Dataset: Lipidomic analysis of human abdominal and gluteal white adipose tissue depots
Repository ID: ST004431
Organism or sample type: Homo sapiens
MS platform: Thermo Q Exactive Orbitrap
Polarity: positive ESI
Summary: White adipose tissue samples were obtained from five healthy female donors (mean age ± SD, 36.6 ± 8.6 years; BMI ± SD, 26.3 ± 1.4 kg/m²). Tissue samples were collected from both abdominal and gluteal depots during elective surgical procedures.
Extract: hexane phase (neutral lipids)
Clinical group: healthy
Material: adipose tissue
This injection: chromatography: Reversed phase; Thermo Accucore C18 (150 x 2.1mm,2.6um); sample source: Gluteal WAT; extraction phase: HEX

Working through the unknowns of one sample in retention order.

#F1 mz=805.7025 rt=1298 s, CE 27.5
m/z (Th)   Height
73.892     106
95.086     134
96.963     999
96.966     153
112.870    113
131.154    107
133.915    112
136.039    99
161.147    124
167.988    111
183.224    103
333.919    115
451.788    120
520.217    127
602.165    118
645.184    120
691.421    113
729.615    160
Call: Small ions: 131.154 C7H19N2+, 95.086 C7H11+.

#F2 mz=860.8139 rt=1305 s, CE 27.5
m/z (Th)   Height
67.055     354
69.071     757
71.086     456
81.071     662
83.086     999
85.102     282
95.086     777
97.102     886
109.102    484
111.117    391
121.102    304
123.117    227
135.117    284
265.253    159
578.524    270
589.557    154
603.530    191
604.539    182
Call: Small ions: 111.117 C8H15+, 109.102 C8H13+, 97.102 C7H13+, 95.086 C7H11+, 85.102 C6H13+, 83.086 C6H11+, 81.071 C6H9+, 71.086 C5H11+, 69.071 C5H9+, 67.055 C5H7+.

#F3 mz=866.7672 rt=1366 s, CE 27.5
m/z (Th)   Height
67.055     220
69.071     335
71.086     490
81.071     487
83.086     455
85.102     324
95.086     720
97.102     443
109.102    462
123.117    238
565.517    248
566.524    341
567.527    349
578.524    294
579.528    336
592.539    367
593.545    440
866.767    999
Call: Small ions: 109.102 C8H13+, 97.102 C7H13+, 95.086 C7H11+, 85.102 C6H13+, 83.086 C6H11+, 81.071 C6H9+, 71.086 C5H11+, 69.071 C5H9+, 67.055 C5H7+. The spectrum may be mixed.

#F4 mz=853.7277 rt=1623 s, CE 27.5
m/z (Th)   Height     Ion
69.071     67         C5H9+
71.086     107        C5H11+
81.071     120        C6H9+
83.086     102        C6H11+
85.102     65         C6H13+
95.086     135        C7H11+
96.964     66
97.102     64         C7H13+
109.102    95         C8H13+
549.489    171
552.509    76
571.471    150
575.505    106
577.520    65         C35H70NaO4+
580.538    109
597.487    112        C37H66NaO4+
599.501    63
853.727    999        precursor
Call: Ion C53H98NaO6+, likely [M+Na]+ of C53H98O6; structure open. This scan alone may not settle the call.
